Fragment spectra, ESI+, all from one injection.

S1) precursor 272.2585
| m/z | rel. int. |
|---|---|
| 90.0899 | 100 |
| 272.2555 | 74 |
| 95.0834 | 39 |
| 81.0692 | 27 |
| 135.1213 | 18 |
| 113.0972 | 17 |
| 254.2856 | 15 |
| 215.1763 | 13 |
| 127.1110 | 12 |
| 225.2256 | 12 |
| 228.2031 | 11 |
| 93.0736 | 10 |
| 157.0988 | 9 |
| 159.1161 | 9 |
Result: Low-mass fragments fit 127.1110 C8H15O+. Observed at 295 s.

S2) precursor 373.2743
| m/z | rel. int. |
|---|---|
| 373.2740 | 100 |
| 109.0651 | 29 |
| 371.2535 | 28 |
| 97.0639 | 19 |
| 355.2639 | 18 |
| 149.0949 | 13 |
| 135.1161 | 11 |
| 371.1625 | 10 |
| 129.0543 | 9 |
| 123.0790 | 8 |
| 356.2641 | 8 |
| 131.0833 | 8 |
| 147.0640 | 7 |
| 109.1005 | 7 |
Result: Tentative composition C24H37O3+. Observed at 296 s.

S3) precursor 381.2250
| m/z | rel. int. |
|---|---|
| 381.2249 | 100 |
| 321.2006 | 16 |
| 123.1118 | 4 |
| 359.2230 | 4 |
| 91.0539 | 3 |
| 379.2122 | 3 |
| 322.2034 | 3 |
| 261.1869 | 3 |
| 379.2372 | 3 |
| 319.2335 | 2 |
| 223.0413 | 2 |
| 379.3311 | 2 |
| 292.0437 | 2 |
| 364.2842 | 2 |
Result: Tentative composition C19H34NaO6+. Observed at 297 s.

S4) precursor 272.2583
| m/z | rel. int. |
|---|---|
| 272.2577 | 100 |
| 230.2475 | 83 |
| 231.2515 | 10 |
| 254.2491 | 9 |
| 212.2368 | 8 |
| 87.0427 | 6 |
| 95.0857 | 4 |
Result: Tentatively N-dodecyl-N-(2-hydroxyethyl)acetamide, CCCCCCCCCCCCN(CCO)C(C)=O or a related isomer (C16H33NO2, [M+H]+). Likely class: Carboxylic acids and derivatives. (p = 0.69). Observed at 299 s.
Peak assignments: 272.2577 C16H34NO2+ (precursor) | 230.2475 C14H32NO+ loss of C2H2O | 212.2368 C14H30N+ loss of C2H4O2 | 95.0857 C7H11+ | 87.0427 C4H7O2+
Candidates for C16H33NO2 [M+H]+, with the chance of each: N-dodecyl-N-(2-hydroxyethyl)acetamide, CCCCCCCCCCCCN(CCO)C(C)=O (0.69) | none of these (0.31)

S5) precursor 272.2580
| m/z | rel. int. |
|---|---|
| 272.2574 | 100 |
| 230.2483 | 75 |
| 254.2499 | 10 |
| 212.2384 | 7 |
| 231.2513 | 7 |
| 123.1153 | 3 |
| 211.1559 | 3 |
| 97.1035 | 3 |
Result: The ion is C16H34NO2+. This scan alone may not settle the call. Observed at 300 s.

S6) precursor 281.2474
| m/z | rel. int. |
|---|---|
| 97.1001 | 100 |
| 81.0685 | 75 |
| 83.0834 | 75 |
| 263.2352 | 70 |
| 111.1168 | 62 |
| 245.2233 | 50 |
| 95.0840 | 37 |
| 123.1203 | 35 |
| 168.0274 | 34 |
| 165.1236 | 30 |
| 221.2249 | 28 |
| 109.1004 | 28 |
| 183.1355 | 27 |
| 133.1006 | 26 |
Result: The ion is C18H33O2+. Observed at 300 s.

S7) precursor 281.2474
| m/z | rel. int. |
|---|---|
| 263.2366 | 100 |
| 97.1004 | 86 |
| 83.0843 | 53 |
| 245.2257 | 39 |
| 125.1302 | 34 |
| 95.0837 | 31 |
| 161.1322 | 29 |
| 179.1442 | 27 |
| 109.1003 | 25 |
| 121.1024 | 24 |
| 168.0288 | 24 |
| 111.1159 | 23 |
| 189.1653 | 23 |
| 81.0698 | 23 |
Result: Tentatively the lipid FA 18:2 (C18H32O2, [M+H]+). (p = 0.53). Observed at 301 s.
Peak assignments: 263.2366 C18H31O+ loss of H2O | 245.2257 C18H29+ loss of 2 H2O | 111.1159 C8H15+ | 109.1003 C8H13+ | 97.1004 C7H13+ | 83.0843 C6H11+ | 81.0698 C6H9+

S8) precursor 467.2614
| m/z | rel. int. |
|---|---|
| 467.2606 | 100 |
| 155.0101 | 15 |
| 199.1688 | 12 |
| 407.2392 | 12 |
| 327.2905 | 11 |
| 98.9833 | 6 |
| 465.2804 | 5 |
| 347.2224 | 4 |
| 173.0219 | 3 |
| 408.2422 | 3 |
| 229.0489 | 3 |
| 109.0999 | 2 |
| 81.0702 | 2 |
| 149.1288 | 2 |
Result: Tentative composition C23H40NaO8+. (p = 0.52). Observed at 303 s.
Peak assignments: 467.2606 C23H40NaO8+ (precursor) | 407.2392 C21H36NaO6+ loss of C2H4O2 | 199.1688 C12H23O2+ | 109.0999 C8H13+ | 81.0702 C6H9+

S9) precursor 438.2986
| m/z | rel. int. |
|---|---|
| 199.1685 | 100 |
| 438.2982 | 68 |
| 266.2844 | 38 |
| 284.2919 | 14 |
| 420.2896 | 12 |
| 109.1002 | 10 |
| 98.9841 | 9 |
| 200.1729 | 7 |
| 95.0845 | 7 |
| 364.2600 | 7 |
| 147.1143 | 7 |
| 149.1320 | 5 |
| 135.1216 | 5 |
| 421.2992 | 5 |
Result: Tentative composition C21H45NO6P+. (p = 0.57). Observed at 303 s.
Peak assignments: 438.2982 C21H45NO6P+ (precursor) | 364.2600 C18H39NO4P+ loss of C3H6O2 | 199.1685 C12H23O2+ | 149.1320 C11H17+ | 109.1002 C8H13+ | 98.9841 H4O4P+ | 95.0845 C7H11+

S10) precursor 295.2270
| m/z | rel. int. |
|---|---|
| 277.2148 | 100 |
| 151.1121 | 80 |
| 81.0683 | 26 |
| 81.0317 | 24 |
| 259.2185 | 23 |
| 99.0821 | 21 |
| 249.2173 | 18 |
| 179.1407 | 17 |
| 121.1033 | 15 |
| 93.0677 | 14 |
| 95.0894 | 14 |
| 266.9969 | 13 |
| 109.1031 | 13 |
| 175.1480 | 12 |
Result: The ion is C18H31O3+. Observed at 303 s.

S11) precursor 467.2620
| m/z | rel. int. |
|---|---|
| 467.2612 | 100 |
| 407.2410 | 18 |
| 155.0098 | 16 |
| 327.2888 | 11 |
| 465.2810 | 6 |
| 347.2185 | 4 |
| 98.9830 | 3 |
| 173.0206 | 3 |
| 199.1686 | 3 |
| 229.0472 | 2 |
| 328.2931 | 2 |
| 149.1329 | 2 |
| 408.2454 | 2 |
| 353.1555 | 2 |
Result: Likely formula C23H40O8 ([M+Na]+, ion C23H40NaO8+). This scan alone may not settle the call. (p = 0.80). Observed at 303 s.
Peak assignments: 467.2612 C23H40NaO8+ (precursor) | 407.2410 C23H35O6+ loss of H5NaO2 | 353.1555 C16H26NaO7+ | 327.2888 C20H39O3+ | 199.1686 C12H23O2+

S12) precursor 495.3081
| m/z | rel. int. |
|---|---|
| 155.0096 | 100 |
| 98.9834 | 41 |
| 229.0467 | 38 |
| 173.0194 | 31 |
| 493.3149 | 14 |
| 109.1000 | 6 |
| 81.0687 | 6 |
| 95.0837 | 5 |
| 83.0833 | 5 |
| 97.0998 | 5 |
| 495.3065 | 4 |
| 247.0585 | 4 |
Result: Likely formula C24H47O8P ([M+H]+, ion C24H48O8P+). Likely class: Glycerophospholipids. (p = 0.97). Observed at 304 s.
Peak assignments: 495.3065 C24H48O8P+ (precursor) | 229.0467 C6H14O7P+ | 173.0194 C3H10O6P+ | 155.0096 C3H8O5P+ | 109.1000 C8H13+ | 98.9834 H4O4P+ | 97.0998 C7H13+ | 81.0687 C6H9+

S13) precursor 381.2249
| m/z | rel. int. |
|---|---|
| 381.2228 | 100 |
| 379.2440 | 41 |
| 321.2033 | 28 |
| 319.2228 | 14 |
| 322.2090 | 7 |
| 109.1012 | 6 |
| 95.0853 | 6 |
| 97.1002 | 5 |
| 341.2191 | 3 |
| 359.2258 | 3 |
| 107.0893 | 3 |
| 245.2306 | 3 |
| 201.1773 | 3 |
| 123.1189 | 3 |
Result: Tentative composition C19H34NaO6+. (p = 0.59). Observed at 304 s.
Peak assignments: 381.2228 C19H34NaO6+ (precursor) | 321.2033 C17H30NaO4+ loss of C2H4O2 | 319.2228 C18H32NaO3+ loss of CH2O3 | 109.1012 C8H13+ | 97.1002 C7H13+ | 95.0853 C7H11+

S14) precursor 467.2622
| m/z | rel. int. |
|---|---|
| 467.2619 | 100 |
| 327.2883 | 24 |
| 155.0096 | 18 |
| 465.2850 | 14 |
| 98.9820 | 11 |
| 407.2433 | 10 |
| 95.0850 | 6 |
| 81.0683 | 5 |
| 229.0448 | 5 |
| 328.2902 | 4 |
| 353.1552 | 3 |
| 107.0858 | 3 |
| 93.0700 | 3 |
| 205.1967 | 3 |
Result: Tentative composition C23H40NaO8+. This scan alone may not settle the call. (p = 0.74). Observed at 305 s.
Peak assignments: 467.2619 C23H40NaO8+ (precursor) | 353.1552 C16H26NaO7+ | 327.2883 C20H39O3+ | 107.0858 C8H11+ | 95.0850 C7H11+ | 93.0700 C7H9+

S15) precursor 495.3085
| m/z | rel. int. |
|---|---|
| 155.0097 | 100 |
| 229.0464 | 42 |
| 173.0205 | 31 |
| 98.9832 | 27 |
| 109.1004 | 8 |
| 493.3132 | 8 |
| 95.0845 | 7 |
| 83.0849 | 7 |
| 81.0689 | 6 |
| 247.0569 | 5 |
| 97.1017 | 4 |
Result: Likely formula C24H47O8P ([M+H]+, ion C24H48O8P+). (p = 0.97). Observed at 305 s.
Peak assignments: 247.0569 C6H16O8P+ | 229.0464 C6H14O7P+ | 173.0205 C3H10O6P+ | 155.0097 C3H8O5P+ | 109.1004 C8H13+ | 98.9832 H4O4P+ | 95.0845 C7H11+ | 83.0849 C6H11+ | 81.0689 C6H9+

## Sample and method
Organism: Homo sapiens
MS platform: maXis
Preparation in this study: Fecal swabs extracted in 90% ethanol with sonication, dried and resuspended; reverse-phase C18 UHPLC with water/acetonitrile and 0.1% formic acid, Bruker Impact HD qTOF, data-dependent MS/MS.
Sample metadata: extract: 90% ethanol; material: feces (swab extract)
Dataset: AMG 500 09202016
Tags: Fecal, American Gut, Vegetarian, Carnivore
